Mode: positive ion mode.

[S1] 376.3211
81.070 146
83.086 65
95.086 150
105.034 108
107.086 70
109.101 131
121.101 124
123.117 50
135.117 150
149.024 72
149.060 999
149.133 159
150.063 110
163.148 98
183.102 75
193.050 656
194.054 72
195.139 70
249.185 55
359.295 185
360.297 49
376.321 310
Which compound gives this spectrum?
Ion formula probably C24H42NO2+. RT 4.3 min.
Annotated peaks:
m/z 376.321 C24H42NO2+ precursor
m/z 359.295 C24H39O2+
m/z 249.185 C16H25O2+
m/z 195.139 C12H19O2+
m/z 163.148 C12H19+
m/z 149.133 C11H17+
m/z 149.060 C9H9O2+
m/z 135.117 C10H15+
m/z 123.117 C9H15+
m/z 121.101 C9H13+
m/z 109.101 C8H13+
m/z 107.086 C8H11+
m/z 105.034 C7H5O+
m/z 95.086 C7H11+
m/z 83.086 C6H11+
m/z 81.070 C6H9+

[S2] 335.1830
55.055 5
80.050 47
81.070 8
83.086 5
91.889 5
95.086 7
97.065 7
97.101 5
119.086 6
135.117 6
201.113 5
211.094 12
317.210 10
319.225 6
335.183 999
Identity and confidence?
Ion formula probably C17H28NaO5+. This scan alone may not settle the call. RT 4.4 min.

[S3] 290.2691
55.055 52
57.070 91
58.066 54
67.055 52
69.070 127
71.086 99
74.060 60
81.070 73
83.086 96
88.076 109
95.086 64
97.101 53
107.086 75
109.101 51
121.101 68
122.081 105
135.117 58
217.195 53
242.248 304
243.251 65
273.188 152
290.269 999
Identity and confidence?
Ion formula probably C16H36NO3+. RT 4.4 min.
Ranked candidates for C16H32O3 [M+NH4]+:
hydroxyhexadecanoate, CCCCCCCCCCCCCCC(O)C(=O)O 0.07
3-Hydroxyhexadecanoic acid, CCCCCCCCCCCCCC(O)CC(=O)O 0.04
something else 0.89
Annotated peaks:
m/z 290.269 C16H36NO3+ precursor
m/z 242.248 C15H32NO+
m/z 135.117 C10H15+
m/z 122.081 C4H12NO3+
m/z 121.101 C9H13+
m/z 109.101 C8H13+
m/z 107.086 C8H11+
m/z 97.101 C7H13+
m/z 95.086 C7H11+
m/z 88.076 C4H10NO+
m/z 83.086 C6H11+
m/z 81.070 C6H9+
m/z 74.060 C3H8NO+
m/z 71.086 C5H11+
m/z 69.070 C5H9+
m/z 67.055 C5H7+
m/z 58.066 C3H8N+
m/z 57.070 C4H9+
m/z 55.055 C4H7+

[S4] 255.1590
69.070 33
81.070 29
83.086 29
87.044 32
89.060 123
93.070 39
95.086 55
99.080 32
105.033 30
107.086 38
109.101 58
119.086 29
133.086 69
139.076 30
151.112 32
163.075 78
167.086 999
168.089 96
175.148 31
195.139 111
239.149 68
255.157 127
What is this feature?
Likely formula C14H22O4 ([M+H]+, ion C14H23O4+). RT 4.3 min.
Annotated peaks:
m/z 255.157 C14H23O4+ precursor
m/z 195.139 C12H19O2+
m/z 167.086 C13H11+
m/z 109.101 C8H13+
m/z 95.086 C7H11+

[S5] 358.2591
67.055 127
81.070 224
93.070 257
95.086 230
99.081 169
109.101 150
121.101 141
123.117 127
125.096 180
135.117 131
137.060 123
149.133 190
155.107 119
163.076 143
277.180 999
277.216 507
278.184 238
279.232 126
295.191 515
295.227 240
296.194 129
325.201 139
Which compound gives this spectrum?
Ion formula probably C19H36NO5+. RT 4.4 min.
Annotated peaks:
m/z 295.227 C18H31O3+
m/z 295.191 C17H27O4+
m/z 279.232 C18H31O2+
m/z 277.216 C18H29O2+
m/z 277.180 C17H25O3+
m/z 163.076 C10H11O2+
m/z 155.107 C9H15O2+
m/z 149.133 C11H17+
m/z 137.060 C8H9O2+
m/z 135.117 C10H15+
m/z 125.096 C8H13O+
m/z 123.117 C9H15+
m/z 121.101 C9H13+
m/z 109.101 C8H13+
m/z 99.081 C6H11O+
m/z 95.086 C7H11+
m/z 93.070 C7H9+
m/z 81.070 C6H9+
m/z 67.055 C5H7+

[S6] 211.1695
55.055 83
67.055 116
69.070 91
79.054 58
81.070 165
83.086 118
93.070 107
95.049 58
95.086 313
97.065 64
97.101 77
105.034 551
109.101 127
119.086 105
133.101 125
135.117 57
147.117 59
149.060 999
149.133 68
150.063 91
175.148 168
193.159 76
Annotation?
Likely formula C13H22O2 ([M+H]+, ion C13H23O2+). RT 4.2 min.

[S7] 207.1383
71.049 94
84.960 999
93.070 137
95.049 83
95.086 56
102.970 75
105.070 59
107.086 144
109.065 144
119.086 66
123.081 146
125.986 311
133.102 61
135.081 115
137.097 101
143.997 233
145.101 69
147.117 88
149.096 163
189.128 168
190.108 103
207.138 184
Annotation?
Likely formula C13H18O2 ([M+H]+, ion C13H19O2+). Much of the strong signal is not assigned to this ion. RT 4.2 min.

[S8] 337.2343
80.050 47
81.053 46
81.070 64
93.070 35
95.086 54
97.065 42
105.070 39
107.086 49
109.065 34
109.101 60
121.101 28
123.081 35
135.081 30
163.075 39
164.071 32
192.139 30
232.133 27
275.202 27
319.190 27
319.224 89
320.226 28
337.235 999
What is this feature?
Losses from the precursor: H2O to 319.224. Low-mass fragments fit 135.081 C9H11O+, 123.081 C8H11O+, 121.101 C9H13+, 109.101 C8H13+, 109.065 C7H9O+, 107.086 C8H11+, 105.070 C8H9+, 97.065 C6H9O+, 95.086 C7H11+, 93.070 C7H9+, 81.070 C6H9+, 80.050 C5H6N+. No confident formula. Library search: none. RT 4.3 min.

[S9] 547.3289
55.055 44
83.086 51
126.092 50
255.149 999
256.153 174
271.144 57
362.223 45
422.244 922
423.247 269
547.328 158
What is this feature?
Likely formula C32H42N4O4 ([M+H]+, ion C32H43N4O4+). RT 4.2 min.
Annotated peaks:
m/z 547.328 C32H43N4O4+ precursor
m/z 422.244 C25H32N3O3+
m/z 362.223 C23H28N3O+
m/z 271.144 C16H19N2O2+
m/z 255.149 C16H19N2O+
m/z 126.092 C7H12NO+
m/z 83.086 C6H11+
m/z 55.055 C4H7+

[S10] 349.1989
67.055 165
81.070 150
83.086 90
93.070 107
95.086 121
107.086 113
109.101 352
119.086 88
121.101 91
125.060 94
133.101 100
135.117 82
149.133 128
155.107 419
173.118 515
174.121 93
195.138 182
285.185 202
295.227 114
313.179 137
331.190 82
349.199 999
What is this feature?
Likely formula C18H30O5 ([M+Na]+, ion C18H30NaO5+). This ion alone may not settle the call. RT 4.2 min.
Annotated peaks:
m/z 349.199 C18H30NaO5+ precursor
m/z 331.190 C18H28NaO4+
m/z 195.138 C12H19O2+
m/z 173.118 C9H17O3+
m/z 155.107 C9H15O2+
m/z 149.133 C11H17+
m/z 135.117 C10H15+
m/z 133.101 C10H13+
m/z 125.060 C7H9O2+
m/z 121.101 C9H13+
m/z 119.086 C9H11+
m/z 109.101 C8H13+
m/z 107.086 C8H11+
m/z 95.086 C7H11+
m/z 93.070 C7H9+
m/z 83.086 C6H11+
m/z 81.070 C6H9+
m/z 67.055 C5H7+

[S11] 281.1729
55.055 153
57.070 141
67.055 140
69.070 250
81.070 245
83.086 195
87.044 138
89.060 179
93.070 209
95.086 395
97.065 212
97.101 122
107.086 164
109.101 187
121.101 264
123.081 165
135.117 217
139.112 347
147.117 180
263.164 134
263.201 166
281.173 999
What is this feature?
Ion formula probably C14H26NaO4+. The call may need more than this one scan. RT 4.2 min.
Annotated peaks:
m/z 281.173 C14H26NaO4+ precursor
m/z 147.117 C11H15+
m/z 139.112 C9H15O+
m/z 135.117 C10H15+
m/z 123.081 C8H11O+
m/z 121.101 C9H13+
m/z 109.101 C8H13+
m/z 107.086 C8H11+
m/z 97.101 C7H13+
m/z 97.065 C6H9O+
m/z 95.086 C7H11+
m/z 93.070 C7H9+
m/z 87.044 C4H7O2+
m/z 83.086 C6H11+
m/z 81.070 C6H9+
m/z 69.070 C5H9+
m/z 67.055 C5H7+
m/z 57.070 C4H9+
m/z 55.055 C4H7+

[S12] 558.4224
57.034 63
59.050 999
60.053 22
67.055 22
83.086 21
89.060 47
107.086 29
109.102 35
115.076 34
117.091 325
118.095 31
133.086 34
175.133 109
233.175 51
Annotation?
[M+NH4]+ of C27H56O10, probably PPG (9), CC(O)COC(C)COC(C)COC(C)COC(C)COC(C)COC(C)COC(C)COC(C)CO. RT 4.2 min.
Ranked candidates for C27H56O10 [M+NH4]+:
PPG (9), CC(O)COC(C)COC(C)COC(C)COC(C)COC(C)COC(C)COC(C)COC(C)CO 0.88
something else 0.12
Annotated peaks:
m/z 233.175 C12H25O4+
m/z 175.133 C9H19O3+
m/z 117.091 C6H13O2+
m/z 89.060 C4H9O2+
m/z 59.050 C3H7O+
m/z 57.034 C3H5O+

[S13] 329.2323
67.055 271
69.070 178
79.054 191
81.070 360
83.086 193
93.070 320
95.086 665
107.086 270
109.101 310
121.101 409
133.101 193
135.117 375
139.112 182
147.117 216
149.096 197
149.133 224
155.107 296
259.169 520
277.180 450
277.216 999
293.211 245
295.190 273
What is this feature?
Likely formula C18H32O5 ([M+H]+, ion C18H33O5+). RT 4.2 min.
Annotated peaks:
m/z 295.190 C17H27O4+
m/z 293.211 C18H29O3+
m/z 277.180 C17H25O3+
m/z 259.169 C17H23O2+
m/z 155.107 C9H15O2+
m/z 149.133 C11H17+
m/z 149.096 C10H13O+
m/z 147.117 C11H15+
m/z 139.112 C9H15O+
m/z 135.117 C10H15+
m/z 133.101 C10H13+
m/z 121.101 C9H13+
m/z 109.101 C8H13+
m/z 107.086 C8H11+
m/z 95.086 C7H11+
m/z 93.070 C7H9+
m/z 83.086 C6H11+
m/z 81.070 C6H9+
m/z 79.054 C6H7+
m/z 69.070 C5H9+
m/z 67.055 C5H7+

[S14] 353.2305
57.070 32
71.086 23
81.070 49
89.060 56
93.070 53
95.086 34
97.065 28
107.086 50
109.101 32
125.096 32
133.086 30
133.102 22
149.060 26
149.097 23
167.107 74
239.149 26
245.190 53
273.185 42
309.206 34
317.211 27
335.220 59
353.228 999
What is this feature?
A weak lead: FA 18:1;O3, C18H34O5, [M+Na]+. This scan alone may not settle the call. RT 4.4 min.
Annotated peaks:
m/z 353.228 C18H34NaO5+ precursor
m/z 335.220 C18H32NaO4+
m/z 245.190 C17H25O+
m/z 167.107 C10H15O2+
m/z 149.097 C10H13O+
m/z 149.060 C9H9O2+
m/z 133.102 C10H13+
m/z 125.096 C8H13O+
m/z 109.101 C8H13+
m/z 107.086 C8H11+
m/z 97.065 C6H9O+
m/z 95.086 C7H11+
m/z 93.070 C7H9+
m/z 81.070 C6H9+
m/z 71.086 C5H11+
m/z 57.070 C4H9+

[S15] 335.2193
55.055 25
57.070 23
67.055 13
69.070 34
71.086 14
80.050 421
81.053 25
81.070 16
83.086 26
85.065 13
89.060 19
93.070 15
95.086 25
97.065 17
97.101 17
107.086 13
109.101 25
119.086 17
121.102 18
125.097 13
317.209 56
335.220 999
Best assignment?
Likely formula C18H32O4 ([M+Na]+, ion C18H32NaO4+). RT 4.3 min.

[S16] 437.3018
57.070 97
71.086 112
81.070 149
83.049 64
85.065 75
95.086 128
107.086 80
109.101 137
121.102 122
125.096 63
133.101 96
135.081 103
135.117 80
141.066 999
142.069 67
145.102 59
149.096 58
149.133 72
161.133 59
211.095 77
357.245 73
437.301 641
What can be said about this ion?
Ion formula probably C24H41N2O5+. This scan alone may not settle the call. RT 4.3 min.
Annotated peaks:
m/z 437.301 C24H41N2O5+ precursor
m/z 161.133 C12H17+
m/z 149.133 C11H17+
m/z 149.096 C10H13O+
m/z 145.102 C11H13+
m/z 141.066 C6H9N2O2+
m/z 135.117 C10H15+
m/z 135.081 C9H11O+
m/z 133.101 C10H13+
m/z 125.096 C8H13O+
m/z 121.102 C9H13+
m/z 109.101 C8H13+
m/z 107.086 C8H11+
m/z 95.086 C7H11+
m/z 85.065 C5H9O+
m/z 83.049 C5H7O+
m/z 81.070 C6H9+
m/z 71.086 C5H11+
m/z 57.070 C4H9+

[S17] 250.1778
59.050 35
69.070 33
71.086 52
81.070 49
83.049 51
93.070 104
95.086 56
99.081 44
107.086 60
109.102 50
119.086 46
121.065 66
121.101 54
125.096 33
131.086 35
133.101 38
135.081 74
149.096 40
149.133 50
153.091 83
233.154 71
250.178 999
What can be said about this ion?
[M+Na]+ of C13H25NO2; a weak lead is 13-aminotridec-8-enoic acid, NCCCCC=CCCCCCCC(=O)O or something close to it. This ion alone may not settle the call. RT 4.2 min.
Annotated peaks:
m/z 250.178 C13H25NNaO2+ precursor
m/z 153.091 C9H13O2+
m/z 149.133 C11H17+
m/z 149.096 C10H13O+
m/z 135.081 C9H11O+
m/z 133.101 C10H13+
m/z 131.086 C10H11+
m/z 125.096 C8H13O+
m/z 121.101 C9H13+
m/z 121.065 C8H9O+
m/z 119.086 C9H11+
m/z 109.102 C8H13+
m/z 107.086 C8H11+
m/z 99.081 C6H11O+
m/z 95.086 C7H11+
m/z 93.070 C7H9+
m/z 83.049 C5H7O+
m/z 81.070 C6H9+
m/z 71.086 C5H11+
m/z 69.070 C5H9+
m/z 59.050 C3H7O+

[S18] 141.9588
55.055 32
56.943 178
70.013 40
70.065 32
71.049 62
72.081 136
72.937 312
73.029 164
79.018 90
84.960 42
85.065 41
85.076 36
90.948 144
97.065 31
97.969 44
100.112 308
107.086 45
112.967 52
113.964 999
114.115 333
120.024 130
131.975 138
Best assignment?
Likely inorganic or metal-containing ion. RT 4.2 min.

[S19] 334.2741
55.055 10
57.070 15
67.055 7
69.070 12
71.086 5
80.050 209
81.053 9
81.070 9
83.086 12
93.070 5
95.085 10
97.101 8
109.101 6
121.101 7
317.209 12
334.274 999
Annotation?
[M]+ of C21H36NO2; probably 16-pyridin-1-ium-1-ylhexadecanoic acid, O=C(O)CCCCCCCCCCCCCCC[n+]1ccccc1 or a near isomer. RT 4.3 min.
Ranked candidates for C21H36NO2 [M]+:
16-pyridin-1-ium-1-ylhexadecanoic acid, O=C(O)CCCCCCCCCCCCCCC[n+]1ccccc1 0.72
something else 0.28
Annotated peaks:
m/z 334.274 C21H36NO2+ precursor
m/z 95.085 C7H11+
m/z 83.086 C6H11+
m/z 81.070 C6H9+
m/z 80.050 C5H6N+
m/z 69.070 C5H9+
m/z 57.070 C4H9+
m/z 55.055 C4H7+

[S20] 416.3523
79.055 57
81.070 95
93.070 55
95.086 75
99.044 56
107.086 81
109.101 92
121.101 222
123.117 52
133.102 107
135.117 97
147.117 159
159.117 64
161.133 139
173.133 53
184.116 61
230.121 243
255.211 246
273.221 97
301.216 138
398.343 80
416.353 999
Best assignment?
[M+H]+ of C27H45NO2; best candidate, uncertain: Tomatidine, CC1CCC2(NC1)OC1CC3C4CCC5CC(O)CCC5(C)C4CCC3(C)C1C2C. RT 4.1 min.
Ranked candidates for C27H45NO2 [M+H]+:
Tomatidine, CC1CCC2(NC1)OC1CC3C4CCC5CC(O)CCC5(C)C4CCC3(C)C1C2C 0.61
CC1=C(CCC(C)CN)OC2CC3C4CCC5CC(O)CCC5(C)C4CCC3(C)C12 0.13
Jurubidine, CC1CCC2(OC1)OC1CC3C4CCC5CC(N)CCC5(C)C4CCC3(C)C1C2C 0.05
something else 0.21
Annotated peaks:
m/z 416.353 C27H46NO2+ precursor
m/z 398.343 C27H44NO+
m/z 301.216 C20H29O2+
m/z 273.221 C19H29O+
m/z 255.211 C19H27+
m/z 173.133 C13H17+
m/z 161.133 C12H17+
m/z 159.117 C12H15+
m/z 147.117 C11H15+
m/z 135.117 C10H15+
m/z 133.102 C10H13+
m/z 123.117 C9H15+
m/z 121.101 C9H13+
m/z 109.101 C8H13+
m/z 107.086 C8H11+
m/z 99.044 C5H7O2+
m/z 95.086 C7H11+
m/z 93.070 C7H9+
m/z 81.070 C6H9+
m/z 79.055 C6H7+

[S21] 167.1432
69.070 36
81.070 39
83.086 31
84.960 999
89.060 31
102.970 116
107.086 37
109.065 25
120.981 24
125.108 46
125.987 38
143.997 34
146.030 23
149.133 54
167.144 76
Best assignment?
Ion formula C11H19O+; adduct and structure open. Much of the strong signal is not assigned to this ion. RT 4.1 min.

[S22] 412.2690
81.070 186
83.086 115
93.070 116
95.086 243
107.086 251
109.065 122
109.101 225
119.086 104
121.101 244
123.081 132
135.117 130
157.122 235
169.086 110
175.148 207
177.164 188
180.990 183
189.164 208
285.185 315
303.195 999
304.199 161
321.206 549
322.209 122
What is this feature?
Ion formula probably C22H38NO6+. RT 4.2 min.
Annotated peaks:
m/z 321.206 C19H29O4+
m/z 303.195 C19H27O3+
m/z 285.185 C19H25O2+
m/z 189.164 C14H21+
m/z 177.164 C13H21+
m/z 175.148 C13H19+
m/z 169.086 C9H13O3+
m/z 157.122 C9H17O2+
m/z 135.117 C10H15+
m/z 123.081 C8H11O+
m/z 121.101 C9H13+
m/z 119.086 C9H11+
m/z 109.101 C8H13+
m/z 109.065 C7H9O+
m/z 107.086 C8H11+
m/z 95.086 C7H11+
m/z 93.070 C7H9+
m/z 83.086 C6H11+
m/z 81.070 C6H9+

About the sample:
Source: Homo sapiens
MS platform: Q Exactive
Study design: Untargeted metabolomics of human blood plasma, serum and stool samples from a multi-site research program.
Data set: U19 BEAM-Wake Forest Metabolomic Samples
